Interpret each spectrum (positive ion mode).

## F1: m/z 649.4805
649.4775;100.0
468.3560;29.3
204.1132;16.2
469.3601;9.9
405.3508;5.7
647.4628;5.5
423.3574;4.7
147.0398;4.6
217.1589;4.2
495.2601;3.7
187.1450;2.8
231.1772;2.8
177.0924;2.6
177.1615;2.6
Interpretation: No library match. Formula: undetermined. Retention time: 9.6 min.

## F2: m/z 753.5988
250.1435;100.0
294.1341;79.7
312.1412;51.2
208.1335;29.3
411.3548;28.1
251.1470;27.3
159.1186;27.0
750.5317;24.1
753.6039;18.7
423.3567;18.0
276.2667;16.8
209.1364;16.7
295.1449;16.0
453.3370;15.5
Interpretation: Ion formula probably C43H81N2O8+. This scan alone may not settle the call. Retention time: 9.3 min.

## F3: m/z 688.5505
301.1802;100.0 = C19H25O3+
181.1219;90.7 = C11H17O2+
183.1375;26.0 = C11H19O2+
302.1829;22.0
319.1910;18.5 = C19H27O4+
231.1012;17.0 = C14H15O3+
163.1140;12.1
182.1265;9.5
177.1280;9.4 = C12H17O+
273.1836;9.2 = C18H25O2+
283.1667;9.2
329.1777;8.4
282.2778;7.5 = C18H36NO+
307.3002;7.0 = C21H39O+
Interpretation: Ion formula probably C42H74NO6+. This scan alone may not settle the call. Retention time: 9.3 min.

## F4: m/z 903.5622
903.5615;100.0 = precursor
885.5477;42.3 = C55H73N4O6+
593.2756;38.7 = C35H37N4O5+
886.5531;26.5
825.5254;17.8 = C50H71N3O7+•
887.5559;12.0
533.2546;11.4
594.2817;11.2
592.2676;10.5 = C37H38NO6+
607.2497;7.6
591.2557;6.9
901.5485;6.7
534.2658;6.2 = C35H36NO4+
826.5317;6.1
Interpretation: C55H75N4O7+; most likely C55H74N4O7 as [M+H]+. No structure assigned. Class: Tetrapyrroles and derivatives. Retention time: 9.5 min.

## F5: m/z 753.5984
250.1429;100.0 = C14H20NO3+
294.1325;45.2 = C15H20NO5+
251.1470;23.7
751.5866;16.1
276.2643;15.8
208.1324;15.3 = C12H18NO2+
411.3679;14.9
750.5272;13.8
453.3370;12.3
423.3579;12.2 = C25H47N2O3+
421.3403;12.0 = C25H45N2O3+
211.1296;11.0 = C7H19N2O5+
231.1806;8.8
99.0808;8.5 = C6H11O+
Interpretation: Tentatively the lipid HexCer 37:4;O2 (C43H77NO8, [M+NH4]+). This scan alone may not settle the call. Retention time: 9.4 min.

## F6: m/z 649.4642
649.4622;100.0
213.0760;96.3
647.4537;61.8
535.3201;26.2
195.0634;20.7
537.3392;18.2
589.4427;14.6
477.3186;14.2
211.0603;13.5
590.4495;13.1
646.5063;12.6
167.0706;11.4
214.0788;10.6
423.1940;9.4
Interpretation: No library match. Formula: undetermined. Neutral losses: C2H4O2 to 589.4427. Fragments with one fitting formula: 167.0706 C9H11O3+. Retention time: 9.4 min.

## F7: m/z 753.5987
276.2679;100.0 = C19H34N+
300.2899;20.2 = C18H38NO2+
558.5250;19.1 = C37H68NO2+
259.2412;17.4 = C19H31+
396.3479;14.6 = C24H46NO3+
277.2719;11.4
294.2786;9.1 = C19H36NO+
294.1348;7.7 = C15H20NO5+
576.5342;7.4 = C37H70NO3+
247.2411;5.2 = C18H31+
560.5394;5.1 = C37H70NO2+
366.3360;4.5 = C23H44NO2+
559.5280;3.8
378.3392;3.8
Interpretation: Likely the lipid HexCer 37:4;O2 (C43H77NO8, [M+NH4]+). Retention time: 9.3 min.

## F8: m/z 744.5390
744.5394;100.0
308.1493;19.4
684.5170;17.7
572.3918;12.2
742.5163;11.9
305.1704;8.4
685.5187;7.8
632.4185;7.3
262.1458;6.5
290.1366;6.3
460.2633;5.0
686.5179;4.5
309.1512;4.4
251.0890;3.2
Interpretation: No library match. Formula: undetermined. Neutral losses: C2H4O2 to 684.5170. Retention time: 9.4 min.

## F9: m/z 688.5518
181.1219;100.0 = C11H17O2+
301.1794;46.0 = C19H25O3+
302.1819;11.8
182.1260;11.5
319.1884;11.1 = C19H27O4+
163.1120;8.5 = C11H15O+
183.1366;8.2
111.0443;7.4 = C6H7O2+
231.1021;7.3 = C14H15O3+
273.1840;5.7 = C18H25O2+
135.1171;5.5 = C10H15+
283.1681;5.0 = C19H23O2+
329.1739;4.7 = C20H25O4+
347.1833;4.3 = C20H27O5+
Interpretation: Ion formula probably C42H74NO6+. This scan alone may not settle the call. Retention time: 9.2 min.

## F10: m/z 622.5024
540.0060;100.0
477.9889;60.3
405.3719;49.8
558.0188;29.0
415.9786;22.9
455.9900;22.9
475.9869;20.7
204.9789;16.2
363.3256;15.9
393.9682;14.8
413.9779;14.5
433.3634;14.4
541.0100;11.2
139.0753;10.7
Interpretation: Ion formula probably C37H68NO6+. This scan alone may not settle the call. Retention time: 9.9 min.

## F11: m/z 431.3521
167.0696;100.0 = C9H11O3+
151.0747;47.5 = C9H11O2+
165.0538;31.2 = C9H9O3+
193.0857;19.0 = C11H13O3+
165.0897;17.5
207.1003;17.3 = C12H15O3+
137.0582;13.6
189.0896;13.1
179.0674;11.7
179.1070;10.6 = C11H15O2+
181.0840;10.3
168.0743;9.1
177.0902;8.9 = C11H13O2+
431.3503;8.8 = precursor
Interpretation: Ion formula probably C28H47O3+. Possibly formed in the source. Retention time: 9.2 min.

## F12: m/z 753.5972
250.1433;100.0 = C14H20NO3+
411.3584;28.3 = C24H47N2O3+
423.3643;25.2
750.5128;21.8
753.5924;21.4 = precursor
211.0560;20.1 = C5H11N2O7+
121.1000;17.2
251.1486;16.7
153.0904;16.6 = C9H13O2+
751.5771;15.6
181.1208;15.1
363.1757;14.8
312.1506;14.4 = C23H20O+•
217.1572;12.6
Interpretation: Likely the lipid HexCer 37:4;O2 (C43H77NO8, [M+NH4]+). This scan alone may not settle the call. Retention time: 9.4 min.

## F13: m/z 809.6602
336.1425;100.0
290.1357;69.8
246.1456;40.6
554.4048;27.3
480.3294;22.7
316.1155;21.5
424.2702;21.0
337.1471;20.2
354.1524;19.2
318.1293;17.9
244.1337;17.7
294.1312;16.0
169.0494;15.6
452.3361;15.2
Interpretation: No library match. Formula: undetermined. Retention time: 9.9 min.

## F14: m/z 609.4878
165.0907;100.0 = C10H13O2+
181.1225;42.8 = C11H17O2+
166.0920;13.0
163.1125;12.8 = C11H15O+
203.1037;9.7
217.1198;8.4
182.1251;7.8
310.3129;7.7
205.1277;7.0
135.1161;6.4 = C10H15+
111.0467;5.3
145.1041;5.0
201.1230;5.0
427.3520;4.7
Interpretation: Ion formula probably C40H65O4+. This scan alone may not settle the call. Retention time: 9.6 min.

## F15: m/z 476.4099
167.0700;100.0 = C9H11O3+
431.3499;32.6 = C28H47O3+
207.1009;31.9 = C12H15O3+
151.0750;24.9 = C9H11O2+
193.0854;19.1 = C11H13O3+
165.0539;19.0 = C9H9O3+
221.1161;13.0 = C13H17O3+
179.0679;12.9
432.3548;12.5
203.1060;11.3 = C13H15O2+
168.0731;10.5
189.0918;10.5 = C12H13O2+
165.0898;8.6
177.0906;7.8 = C11H13O2+
Interpretation: Ion formula probably C30H54NO3+. This scan alone may not settle the call. Retention time: 9.2 min.

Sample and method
Sample origin: Atta texana
Mass spectrometer: maXis
Setting: fungus garden layer C
Extract: dichloromethane-methanol (2:1)
Material: fungus garden
Method: C18 reversed phase LC, maXis Q-TOF, ESI positive
Project: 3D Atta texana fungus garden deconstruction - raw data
